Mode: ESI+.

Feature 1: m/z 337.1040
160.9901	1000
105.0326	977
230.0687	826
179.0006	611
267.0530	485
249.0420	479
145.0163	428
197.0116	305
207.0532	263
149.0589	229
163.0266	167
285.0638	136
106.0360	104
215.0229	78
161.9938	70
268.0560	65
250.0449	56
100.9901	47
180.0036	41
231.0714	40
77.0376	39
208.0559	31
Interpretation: Ion formula probably C18H18NaO5+. This spectrum alone may not be enough to confirm it. Some main peaks are unassigned, so the spectrum may be mixed. Eluted at 224 s.

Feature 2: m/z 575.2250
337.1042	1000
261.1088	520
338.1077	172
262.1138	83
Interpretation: Ion formula probably C31H36NaO9+. Confidence 0.60. Eluted at 274 s.

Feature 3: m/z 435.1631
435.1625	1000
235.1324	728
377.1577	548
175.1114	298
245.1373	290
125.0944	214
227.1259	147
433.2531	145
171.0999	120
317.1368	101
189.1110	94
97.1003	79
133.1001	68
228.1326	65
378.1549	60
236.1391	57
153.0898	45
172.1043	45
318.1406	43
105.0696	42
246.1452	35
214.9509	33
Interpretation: Ion formula probably C20H28NaO9+. This scan alone may not settle the call. Confidence 0.74. Eluted at 284 s.
Annotated peaks: 435.1625 precursor; 245.1373 C12H21O5+; 235.1324 C14H19O3+; 189.1110 C9H17O4+; 175.1114 C12H15O+; 153.0898 C9H13O2+; 133.1001 C10H13+; 105.0696 C8H9+; 97.1003 C7H13+

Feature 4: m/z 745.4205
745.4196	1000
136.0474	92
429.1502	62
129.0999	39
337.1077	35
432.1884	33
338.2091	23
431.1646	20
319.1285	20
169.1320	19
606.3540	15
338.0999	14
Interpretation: [M+Na]+ of C32H66O17; best candidate, uncertain: HO-PEG16-OH, OCCOCCOCCOCCOCCOCCOCCOCCOCCOCCOCCOCCOCCOCCOCCOCCO. Another ion of the same compound would help confirm this. Confidence 0.64. Eluted at 216 s.
Annotated peaks: 745.4196 precursor; 429.1502 C14H30NaO13+

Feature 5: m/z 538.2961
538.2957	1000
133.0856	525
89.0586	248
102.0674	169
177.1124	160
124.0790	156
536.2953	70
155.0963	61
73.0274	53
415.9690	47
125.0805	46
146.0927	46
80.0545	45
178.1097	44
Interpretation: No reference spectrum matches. No formula scored well. By mass alone: 89.0586 C4H9O2+, 73.0274 C3H5O2+. Eluted at 235 s.

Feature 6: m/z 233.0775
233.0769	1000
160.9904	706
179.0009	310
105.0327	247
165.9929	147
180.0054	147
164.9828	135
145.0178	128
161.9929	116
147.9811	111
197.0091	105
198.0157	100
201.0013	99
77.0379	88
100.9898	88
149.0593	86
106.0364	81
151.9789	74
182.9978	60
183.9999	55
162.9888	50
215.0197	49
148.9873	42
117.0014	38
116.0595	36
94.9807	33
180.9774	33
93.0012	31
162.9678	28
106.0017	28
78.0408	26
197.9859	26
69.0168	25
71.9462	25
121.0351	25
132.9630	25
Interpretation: Composition C11H14NaO4+; not identified further. Some main peaks are unassigned, so the spectrum may be mixed. Eluted at 225 s.

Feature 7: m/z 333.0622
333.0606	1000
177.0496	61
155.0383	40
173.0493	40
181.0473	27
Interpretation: Likely Sulfadimethoxine, COc1cc(NS(=O)(=O)c2ccc(N)cc2)nc(OC)n1 or a close isomer (C12H14N4O4S, [M+Na]+). Another ion of the same compound would help confirm this. Confidence 0.72. Eluted at 233 s.
Annotated peaks: 333.0606 precursor; 155.0383 C5H7N4S+

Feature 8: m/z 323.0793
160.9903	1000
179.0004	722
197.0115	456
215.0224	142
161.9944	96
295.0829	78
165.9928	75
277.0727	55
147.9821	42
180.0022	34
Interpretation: Reads as metal adduct ion. Confidence 0.71. Eluted at 276 s.

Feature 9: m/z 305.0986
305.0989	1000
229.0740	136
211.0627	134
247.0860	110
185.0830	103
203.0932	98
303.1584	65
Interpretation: Ion formula probably C14H18NaO6+. Another ion of the same compound would help confirm this. Eluted at 254 s.

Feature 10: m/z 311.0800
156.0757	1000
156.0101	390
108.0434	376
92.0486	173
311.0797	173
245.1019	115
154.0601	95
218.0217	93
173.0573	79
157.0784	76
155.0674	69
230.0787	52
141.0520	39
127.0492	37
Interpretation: Likely Sulfadimethoxine, COc1cc(NS(=O)(=O)c2ccc(N)cc2)nc(OC)n1 (C12H14N4O4S, [M+H]+). Likely class: Benzene and substituted derivatives. Confidence 0.79. Eluted at 233 s.
Ranked candidates for C12H14N4O4S [M+H]+: Sulfadimethoxine, COc1cc(NS(=O)(=O)c2ccc(N)cc2)nc(OC)n1: 79%; sulphamoprine, COc1cc(OC)nc(NS(=O)(=O)c2ccc(N)cc2)n1: 9%; Sulfadoxine, COc1ncnc(NS(=O)(=O)c2ccc(N)cc2)c1OC: 5%; none of these: 7%
Annotated peaks: 311.0797 precursor; 245.1019 C12H13N4O2+ (H2O2S lost); 218.0217 C6H8N3O4S+ (C6H7N lost); 156.0757 C6H10N3O2+; 156.0101 C6H6NO2S+; 154.0601 C6H8N3O2+; 108.0434 C6H6NO+; 92.0486 C6H6N+

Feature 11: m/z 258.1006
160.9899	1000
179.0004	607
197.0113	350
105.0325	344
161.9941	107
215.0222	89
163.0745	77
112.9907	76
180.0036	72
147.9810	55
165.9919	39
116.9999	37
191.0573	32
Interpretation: Reads as metal adduct ion. Confidence 0.55. Eluted at 276 s.

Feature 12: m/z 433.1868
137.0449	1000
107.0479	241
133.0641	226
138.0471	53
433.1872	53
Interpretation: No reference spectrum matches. Tentative formulas, best first: C24H25N4O4+, score 0.10. Eluted at 235 s.

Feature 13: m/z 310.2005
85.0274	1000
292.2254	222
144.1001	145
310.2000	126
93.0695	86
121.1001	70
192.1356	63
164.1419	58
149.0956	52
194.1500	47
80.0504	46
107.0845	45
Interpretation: A weak lead: CAR 10:3, C17H27NO4, [M+H]+. Confidence 0.53. Eluted at 246 s.
Annotated peaks: 310.2000 precursor; 192.1356 C12H18NO+; 164.1419 C11H18N+; 149.0956 C10H13O+; 144.1001 C7H14NO2+; 121.1001 C9H13+; 107.0845 C8H11+; 93.0695 C7H9+; 85.0274 C4H5O2+; 80.0504 C5H6N+

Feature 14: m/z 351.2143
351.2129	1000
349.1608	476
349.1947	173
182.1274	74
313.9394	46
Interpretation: Ion formula probably C18H32NaO5+. This scan alone may not settle the call. Eluted at 251 s.

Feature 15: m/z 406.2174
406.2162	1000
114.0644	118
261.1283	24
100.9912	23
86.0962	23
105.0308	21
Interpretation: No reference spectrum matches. Tentative formulas, best first: C21H32N3O3S+, score 0.13. By mass alone: 86.0962 C5H12N+. Eluted at 218 s.

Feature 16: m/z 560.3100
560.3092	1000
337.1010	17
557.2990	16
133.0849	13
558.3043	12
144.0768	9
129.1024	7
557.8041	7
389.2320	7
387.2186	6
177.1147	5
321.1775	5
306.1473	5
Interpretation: Ion formula probably C27H46NO11+. This scan alone may not settle the call. Confidence 0.69. Eluted at 236 s.
Annotated peaks: 387.2186 C16H35O10+; 306.1473 C20H20NO2+; 133.0849 C6H13O3+

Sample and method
Organism: Homo sapiens
Acquired on: maXis
Study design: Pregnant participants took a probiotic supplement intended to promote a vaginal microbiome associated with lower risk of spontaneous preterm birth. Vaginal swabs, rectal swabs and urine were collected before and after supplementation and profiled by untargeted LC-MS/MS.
Treatment: before probiotic supplement
Clinical group: pregnant
Material: vaginal swab
Method: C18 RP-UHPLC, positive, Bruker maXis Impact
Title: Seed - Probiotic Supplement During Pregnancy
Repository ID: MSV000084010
